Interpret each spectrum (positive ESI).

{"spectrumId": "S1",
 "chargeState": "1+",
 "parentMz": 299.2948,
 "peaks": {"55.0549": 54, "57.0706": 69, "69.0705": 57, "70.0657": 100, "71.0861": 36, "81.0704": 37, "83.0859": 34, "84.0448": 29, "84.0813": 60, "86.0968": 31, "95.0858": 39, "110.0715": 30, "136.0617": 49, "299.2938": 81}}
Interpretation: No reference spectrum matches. No formula scored well. Small ions: 95.0858 C7H11+, 86.0968 C5H12N+, 84.0813 C5H10N+, 84.0448 C4H6NO+, 83.0859 C6H11+, 81.0704 C6H9+, 71.0861 C5H11+, 70.0657 C4H8N+, 69.0705 C5H9+, 57.0706 C4H9+, 55.0549 C4H7+. Observed at 66 s.

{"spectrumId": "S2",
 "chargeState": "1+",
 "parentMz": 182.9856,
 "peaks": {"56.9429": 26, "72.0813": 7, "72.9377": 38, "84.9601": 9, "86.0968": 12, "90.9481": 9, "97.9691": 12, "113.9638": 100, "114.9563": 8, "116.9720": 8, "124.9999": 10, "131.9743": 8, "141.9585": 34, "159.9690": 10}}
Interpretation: Reads as inorganic or metal-containing ion. Observed at 67 s.

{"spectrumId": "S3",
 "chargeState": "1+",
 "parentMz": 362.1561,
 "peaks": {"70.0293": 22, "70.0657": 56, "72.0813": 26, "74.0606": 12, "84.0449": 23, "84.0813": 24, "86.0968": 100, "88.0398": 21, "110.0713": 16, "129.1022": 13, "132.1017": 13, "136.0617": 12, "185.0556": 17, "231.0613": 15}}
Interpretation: C14H24N3O8+; most likely C14H23N3O8 as [M+H]+. No structure assigned. This scan alone may not settle the call. Observed at 67 s.
Peak assignments: 70.0293: C3H4NO+ | 70.0657: C4H8N+ | 72.0813: C4H10N+ | 74.0606: C3H8NO+ | 84.0449: C4H6NO+ | 84.0813: C5H10N+ | 86.0968: C5H12N+ | 88.0398: C3H6NO2+ | 110.0713: C5H8N3+ | 129.1022: C6H13N2O+ | 132.1017: C6H14NO2+ | 136.0617: C4H10NO4+ | 185.0556: C7H9N2O4+ | 231.0613: C8H11N2O6+
Candidates for C14H23N3O8 [M+H]+, with the chance of each: 0.07 Asp-Asp-Ile, CCC(C)C(NC(=O)C(CC(=O)O)NC(=O)C(N)CC(=O)O)C(=O)O | 0.05 Asp-Asp-Leu, CC(C)CC(NC(=O)C(CC(=O)O)NC(=O)C(N)CC(=O)O)C(=O)O | 0.88 something else

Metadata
Source: Mus musculus
Instrument: Q Exactive Plus
Sample metadata: material: large intestine tissue; time: 10 days of treatment; health: acute Chagas disease (T. cruzi infected); intestine segment position: C; treatment: benznidazole
Dataset: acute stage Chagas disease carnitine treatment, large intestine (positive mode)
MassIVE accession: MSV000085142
